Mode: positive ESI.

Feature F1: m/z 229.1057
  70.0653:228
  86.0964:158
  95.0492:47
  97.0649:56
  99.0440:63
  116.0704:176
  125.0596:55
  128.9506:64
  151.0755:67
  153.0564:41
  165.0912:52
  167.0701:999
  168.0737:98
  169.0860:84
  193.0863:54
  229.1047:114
Small ions: 86.0964 C5H12N+, 70.0653 C4H8N+. Often a marker: 86.0964 (leucine or isoleucine immonium), 70.0653 (proline immonium); isomers are possible. It comes off at 0.6 min.

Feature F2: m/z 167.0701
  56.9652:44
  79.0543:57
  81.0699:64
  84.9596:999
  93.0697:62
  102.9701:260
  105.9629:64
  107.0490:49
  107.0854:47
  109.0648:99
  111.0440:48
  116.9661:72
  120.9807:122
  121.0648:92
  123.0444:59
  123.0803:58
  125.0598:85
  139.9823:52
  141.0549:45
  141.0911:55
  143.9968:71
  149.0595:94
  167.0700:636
Ion C9H11O3+, likely [M+H]+ of C9H10O3; structure open. Some main peaks are unassigned, so the spectrum may be mixed. It comes off at 0.6 min.

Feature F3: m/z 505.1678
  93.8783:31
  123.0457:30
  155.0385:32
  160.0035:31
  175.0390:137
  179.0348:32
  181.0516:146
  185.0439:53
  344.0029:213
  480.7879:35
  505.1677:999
Best ion formula, uncertain: C23H30NaO11+. This scan alone may not settle the call. It comes off at 0.6 min.

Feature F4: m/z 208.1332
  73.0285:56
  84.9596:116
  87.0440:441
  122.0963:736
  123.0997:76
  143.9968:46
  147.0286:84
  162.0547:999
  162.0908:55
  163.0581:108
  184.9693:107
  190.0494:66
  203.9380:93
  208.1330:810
Composition C12H18NO2+; not identified further. This scan alone may not settle the call. It comes off at 0.6 min.

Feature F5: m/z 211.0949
  95.0490:57 <C6H7O+>
  99.0439:51 <C5H7O2+>
  107.0490:95 <C7H7O+>
  109.0647:44 <C7H9O+>
  111.0439:50 <C6H7O2+>
  112.0393:97
  121.0646:74 <C8H9O+ loss of C3H6O3>
  123.0443:55 <C7H7O2+ loss of C4H8O2>
  125.0597:366 <C7H9O2+ loss of C4H6O2>
  135.0440:107 <C8H7O2+ loss of C3H8O2>
  137.0599:45 <C8H9O2+ loss of C3H6O2>
  147.0290:45
  149.0596:252 <C9H9O2+ loss of C2H6O2>
  151.0389:347 <C8H7O3+ loss of C3H8O>
  151.0753:59 <C9H11O2+ loss of C2H4O2>
  153.0546:117 <C8H9O3+ loss of C3H6O>
  163.0385:50 <C9H7O3+ loss of C2H8O>
  165.0545:201 <C9H9O3+ loss of C2H6O>
  167.0701:999 <C9H11O3+ loss of C2H4O>
  168.0739:87
  177.0546:106 <C10H9O3+ loss of CH6O>
  181.0858:94 <C10H13O3+ loss of CH2O>
  188.9243:55
  193.0853:43 <C11H13O3+ loss of H2O>
  193.9303:62
  195.0652:117 <C10H11O4+ loss of CH4>
  205.9269:58
  211.0943:324 <C11H15O4+ precursor>
Best ion formula, uncertain: C11H15O4+. This scan alone may not settle the call. (p = 0.84). It comes off at 0.7 min.

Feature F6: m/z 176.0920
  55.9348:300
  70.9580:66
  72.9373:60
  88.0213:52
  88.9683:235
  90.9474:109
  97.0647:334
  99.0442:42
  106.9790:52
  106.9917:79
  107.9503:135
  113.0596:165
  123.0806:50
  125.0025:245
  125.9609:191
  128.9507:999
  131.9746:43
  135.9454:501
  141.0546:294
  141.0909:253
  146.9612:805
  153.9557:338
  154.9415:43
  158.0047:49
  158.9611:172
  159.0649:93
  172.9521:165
Ion C7H14NO4+, likely [M+NH4]+ of C7H10O4; structure open. Some main peaks are unassigned, so the spectrum may be mixed. It comes off at 0.7 min.

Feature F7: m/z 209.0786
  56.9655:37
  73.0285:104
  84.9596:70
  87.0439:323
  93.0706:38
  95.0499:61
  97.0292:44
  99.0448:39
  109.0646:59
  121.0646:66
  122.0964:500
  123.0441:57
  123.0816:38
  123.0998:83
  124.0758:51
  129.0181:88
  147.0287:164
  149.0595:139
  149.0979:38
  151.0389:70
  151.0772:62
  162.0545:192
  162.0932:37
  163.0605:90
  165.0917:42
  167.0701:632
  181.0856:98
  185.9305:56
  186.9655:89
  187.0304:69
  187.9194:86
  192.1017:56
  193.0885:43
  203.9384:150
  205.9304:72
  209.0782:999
Best ion formula, uncertain: C9H14NaO4+. Another ion of the same compound would help confirm this. It comes off at 0.7 min.

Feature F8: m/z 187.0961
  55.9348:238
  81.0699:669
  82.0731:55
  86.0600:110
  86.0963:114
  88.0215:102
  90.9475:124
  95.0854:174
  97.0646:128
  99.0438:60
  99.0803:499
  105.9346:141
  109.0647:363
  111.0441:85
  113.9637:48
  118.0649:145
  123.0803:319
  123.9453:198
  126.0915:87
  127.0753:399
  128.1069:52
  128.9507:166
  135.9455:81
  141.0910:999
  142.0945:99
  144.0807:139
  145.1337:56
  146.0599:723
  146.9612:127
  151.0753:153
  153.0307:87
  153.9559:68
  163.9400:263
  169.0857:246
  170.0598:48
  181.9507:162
Losses from the precursor: H2O to 169.0857, 2 H2O to 151.0753, CH2O2 to 141.0910, C2H4O2 to 127.0753. Small ions: 144.0807 C10H10N+, 118.0649 C8H8N+, 95.0854 C7H11+, 81.0699 C6H9+. It comes off at 0.7 min.

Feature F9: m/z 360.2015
  70.0659:47 <C4H8N+>
  84.0813:44 <C5H10N+>
  85.0283:687 <C4H5O2+>
  85.0653:42 <C5H9O+>
  86.0966:87 <C5H12N+>
  95.0497:100 <C6H7O+>
  97.0291:176 <C5H5O2+>
  99.0446:50 <C5H7O2+>
  102.0912:350 <C5H12NO+>
  109.0294:36 <C6H5O2+>
  123.0439:228 <C7H7O2+>
  123.1177:49 <C9H15+>
  127.0390:379 <C6H7O3+>
  132.1032:43
  139.0399:33 <C7H7O3+>
  140.0466:392
  145.0497:525 <C6H9O4+>
  146.0547:33
  155.0703:419 <C8H11O3+>
  163.0614:55
  181.0491:304 <C9H9O4+>
  189.1250:39
  199.0604:397 <C9H11O5+>
  203.0546:198 <C8H11O6+>
  220.0844:211
  230.0820:45
  230.1066:168
  260.1120:781 <C11H18NO6+>
  261.1179:46
  313.1899:47
  344.1661:33
  360.2007:999 <C17H30NO7+ precursor>
Best ion formula, uncertain: C17H30NO7+. (p = 0.77). It comes off at 0.7 min.

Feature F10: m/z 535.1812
  74.9973:47
  97.0289:73 <C5H5O2+>
  175.0390:250 <C10H7O3+>
  190.9052:49
  299.0643:68
  535.1778:999 <C24H32NaO12+ precursor>
Best ion formula, uncertain: C24H32NaO12+. This scan alone may not settle the call. (p = 0.74). It comes off at 0.7 min.

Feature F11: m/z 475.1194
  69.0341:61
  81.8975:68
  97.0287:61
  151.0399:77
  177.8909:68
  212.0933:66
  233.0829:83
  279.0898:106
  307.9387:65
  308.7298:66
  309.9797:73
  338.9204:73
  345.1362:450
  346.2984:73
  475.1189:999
Composition C21H24NaO11+; not identified further. Another ion of the same compound would help confirm this. It comes off at 0.7 min.

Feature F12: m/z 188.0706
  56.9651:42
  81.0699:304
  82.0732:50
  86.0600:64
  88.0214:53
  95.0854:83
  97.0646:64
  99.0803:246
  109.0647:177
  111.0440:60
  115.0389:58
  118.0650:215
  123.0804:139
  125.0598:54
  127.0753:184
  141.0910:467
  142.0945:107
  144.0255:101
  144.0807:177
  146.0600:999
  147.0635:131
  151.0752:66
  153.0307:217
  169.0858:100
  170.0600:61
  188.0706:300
Composition C11H10NO2+; not identified further. It comes off at 0.7 min.

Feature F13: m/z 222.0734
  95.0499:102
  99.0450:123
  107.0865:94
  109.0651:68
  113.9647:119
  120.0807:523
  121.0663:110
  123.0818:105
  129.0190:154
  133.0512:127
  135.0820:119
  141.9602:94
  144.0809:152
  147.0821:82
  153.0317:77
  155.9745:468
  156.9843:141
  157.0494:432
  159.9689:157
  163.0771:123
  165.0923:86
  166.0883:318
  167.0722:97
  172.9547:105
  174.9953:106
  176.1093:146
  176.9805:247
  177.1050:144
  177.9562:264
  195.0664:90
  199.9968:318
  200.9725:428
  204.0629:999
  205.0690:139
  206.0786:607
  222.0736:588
Best ion formula, uncertain: C9H13NNaO4+. It comes off at 0.7 min.

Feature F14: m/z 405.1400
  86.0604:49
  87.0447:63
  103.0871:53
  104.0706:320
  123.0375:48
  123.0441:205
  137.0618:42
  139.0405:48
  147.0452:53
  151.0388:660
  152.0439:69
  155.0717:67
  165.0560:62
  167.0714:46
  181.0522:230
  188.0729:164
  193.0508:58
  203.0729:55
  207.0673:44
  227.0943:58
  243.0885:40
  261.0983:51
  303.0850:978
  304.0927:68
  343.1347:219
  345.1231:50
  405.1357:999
Small ions: 104.0706 C4H10NO2+, 103.0871 C4H11N2O+, 87.0447 C4H7O2+. Formula candidates: C18H21N4O7+, score 0.23. It comes off at 0.7 min.

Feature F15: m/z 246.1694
  61.0400:546
  69.0706:114 <C5H9+>
  83.0498:124 <C5H7O+>
  86.0969:71 <C5H12N+>
  95.0489:143 <C6H7O+>
  97.0292:75 <C5H5O2+>
  97.0655:101 <C6H9O+>
  99.0438:381 <C5H7O2+>
  101.0607:79 <C5H9O2+>
  107.0865:65 <C8H11+>
  109.0646:127 <C7H9O+>
  115.0755:169 <C6H11O2+>
  123.0453:103 <C7H7O2+>
  123.0817:87
  125.0595:148 <C7H9O2+>
  127.0769:111
  137.0607:65
  151.0406:119
  151.0770:179
  153.0565:122
  153.0914:50 <C9H13O2+ loss of C3H11NO2>
  165.0930:92
  167.0726:107
  169.0856:221 <C9H13O3+ loss of C3H11NO>
  183.1037:77
  187.0964:999 <C9H15O4+ loss of C3H9N>
  188.0730:95
  188.1025:120
  193.0887:127
  195.1017:127
  204.9308:90
  211.0963:142
  213.0780:66
  213.1139:66
  228.1622:73
  246.1694:546 <C12H24NO4+ precursor>
Best ion formula, uncertain: C12H24NO4+. (p = 0.82). It comes off at 0.7 min.

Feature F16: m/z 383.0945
  85.0283:60 <C4H5O2+>
  97.0285:64 <C5H5O2+>
  99.0444:11 <C5H7O2+>
  103.0400:48 <C4H7O3+>
  109.0289:10 <C6H5O2+>
  115.0399:12 <C5H7O3+>
  127.0389:76 <C6H7O3+>
  145.0509:33
  157.0496:59 <C7H9O4+>
  185.0421:246 <C6H10NaO5+>
  186.0475:13
  217.0724:11
  221.0416:129 <C9H10NaO5+>
  250.1219:28
  325.8662:12
  383.0942:999 <C15H20NaO10+ precursor>
Likely Benzoic acid + 1O, 2MeO, O-Hex, COc1cc(C(=O)OC2OC(CO)C(O)C(O)C2O)cc(OC)c1O or a close isomer (C15H20O10, [M+Na]+). (p = 0.78). It comes off at 0.7 min.
Structure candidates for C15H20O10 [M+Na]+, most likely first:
Benzoic acid + 1O, 2MeO, O-Hex, COc1cc(C(=O)OC2OC(CO)C(O)C(O)C2O)cc(OC)c1O, p=0.13
Glucosyringic acid, COc1cc(C(=O)O)cc(OC)c1OC1OC(CO)C(O)C(O)C1O, p=0.04
not listed, p=0.83

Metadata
Species: Homo sapiens
Mass spectrometer: Q Exactive
Study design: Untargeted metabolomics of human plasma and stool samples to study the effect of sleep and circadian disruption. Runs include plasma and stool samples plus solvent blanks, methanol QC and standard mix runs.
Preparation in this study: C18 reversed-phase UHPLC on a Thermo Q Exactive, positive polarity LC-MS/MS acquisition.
Method: C18 RP-UHPLC, positive mode, Q Exactive
Material: feces
Project: ONR HumanStudy
Keywords: Sleep
